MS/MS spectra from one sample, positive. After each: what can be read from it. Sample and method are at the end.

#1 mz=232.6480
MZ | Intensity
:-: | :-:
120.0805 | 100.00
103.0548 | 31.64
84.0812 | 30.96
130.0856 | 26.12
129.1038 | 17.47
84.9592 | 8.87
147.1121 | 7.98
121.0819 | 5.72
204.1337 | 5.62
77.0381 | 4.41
No formula scored well. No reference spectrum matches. Eluted at 2.5 min.

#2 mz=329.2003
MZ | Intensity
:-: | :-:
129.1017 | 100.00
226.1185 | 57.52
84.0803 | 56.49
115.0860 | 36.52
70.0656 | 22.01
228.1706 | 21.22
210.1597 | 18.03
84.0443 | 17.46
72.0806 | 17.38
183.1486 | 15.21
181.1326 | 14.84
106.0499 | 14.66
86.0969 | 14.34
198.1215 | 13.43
By mass alone: 106.0499 C3H8NO3+, 86.0969 C5H12N+, 84.0803 C5H10N+, 84.0443 C4H6NO+, 72.0806 C4H10N+, 70.0656 C4H8N+. No formula scored well. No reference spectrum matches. Eluted at 2.3 min.

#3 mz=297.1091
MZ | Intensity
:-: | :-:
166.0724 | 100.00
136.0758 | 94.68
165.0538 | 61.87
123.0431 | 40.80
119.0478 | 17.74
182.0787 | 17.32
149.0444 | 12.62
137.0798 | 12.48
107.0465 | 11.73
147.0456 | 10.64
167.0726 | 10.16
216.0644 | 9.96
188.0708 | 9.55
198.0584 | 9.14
Main product ions: 165.0538 C9H9O3+, 149.0444 C5H9O5+, 136.0758 C8H10NO+, 123.0431 C7H7O2+. The ion is C13H17N2O6+. Eluted at 0.6 min.

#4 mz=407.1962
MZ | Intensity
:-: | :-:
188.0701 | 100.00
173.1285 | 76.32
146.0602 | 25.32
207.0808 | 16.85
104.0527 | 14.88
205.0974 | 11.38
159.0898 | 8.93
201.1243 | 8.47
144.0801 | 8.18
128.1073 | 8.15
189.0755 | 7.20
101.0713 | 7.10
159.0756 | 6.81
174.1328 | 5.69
Best ion formula, uncertain: C24H27N2O4+. Eluted at 1.2 min.

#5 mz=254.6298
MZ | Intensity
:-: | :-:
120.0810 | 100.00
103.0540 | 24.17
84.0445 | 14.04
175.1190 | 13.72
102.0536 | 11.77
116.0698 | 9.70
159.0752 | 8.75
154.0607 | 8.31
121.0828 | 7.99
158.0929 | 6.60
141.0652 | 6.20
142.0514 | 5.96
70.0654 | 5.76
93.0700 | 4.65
No formula scored well. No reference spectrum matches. Eluted at 0.7 min.

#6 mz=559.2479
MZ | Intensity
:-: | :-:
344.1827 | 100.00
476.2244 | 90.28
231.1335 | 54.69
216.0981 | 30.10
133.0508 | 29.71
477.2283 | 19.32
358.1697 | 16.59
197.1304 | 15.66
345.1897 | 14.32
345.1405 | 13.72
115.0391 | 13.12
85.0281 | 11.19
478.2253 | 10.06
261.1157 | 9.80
By mass alone: 133.0508 C6H5N4+, 115.0391 C5H7O3+, 85.0281 C4H5O2+. No formula scored well. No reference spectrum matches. Eluted at 0.8 min.

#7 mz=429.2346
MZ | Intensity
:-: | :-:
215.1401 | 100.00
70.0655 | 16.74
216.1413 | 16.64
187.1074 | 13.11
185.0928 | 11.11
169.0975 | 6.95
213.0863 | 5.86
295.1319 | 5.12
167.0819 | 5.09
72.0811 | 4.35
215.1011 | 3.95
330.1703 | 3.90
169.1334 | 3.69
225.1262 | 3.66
C19H33N4O7+; most likely C19H32N4O7 as [M+H]+. No structure assigned. Eluted at 2.5 min.

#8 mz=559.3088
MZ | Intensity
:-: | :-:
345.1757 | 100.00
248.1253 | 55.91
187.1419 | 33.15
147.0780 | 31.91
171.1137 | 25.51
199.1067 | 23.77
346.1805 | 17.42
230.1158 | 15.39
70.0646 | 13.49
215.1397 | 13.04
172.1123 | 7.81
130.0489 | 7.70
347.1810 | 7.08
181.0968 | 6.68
C24H43N6O9+; most likely C24H42N6O9 as [M+H]+. No structure assigned. Eluted at 2.4 min.
Chance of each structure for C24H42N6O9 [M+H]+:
  CCC(C)C(NC(=O)C(N)C(C)O)C(=O)N1CCCC1C(=O)NC(C(=O)NC(CCC(N)=O)C(=O)O)C(C)O (in silico) 11%
  CC(C)CC(N)C(=O)NC(C(=O)N1CCCC1C(=O)NC(CCC(N)=O)C(=O)NC(C(=O)O)C(C)O)C(C)O (in silico) 4%
  something else 85%

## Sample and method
Species: Acinonyx jubatus
Acquired on: maXis
Preparation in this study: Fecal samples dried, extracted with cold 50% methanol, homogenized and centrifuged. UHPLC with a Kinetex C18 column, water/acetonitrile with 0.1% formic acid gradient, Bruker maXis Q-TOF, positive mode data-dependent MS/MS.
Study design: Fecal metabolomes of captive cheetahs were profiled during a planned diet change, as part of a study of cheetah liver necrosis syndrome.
Sample: treatment: beef-only diet; material: feces; method: C18 UHPLC, maXis Q-TOF, positive mode; extract: 50% methanol
Study: SEED - Cheetah diet / livers necrosis study - Ion Identity Networking
Tags: cheetah, liver, diet, food, fecal
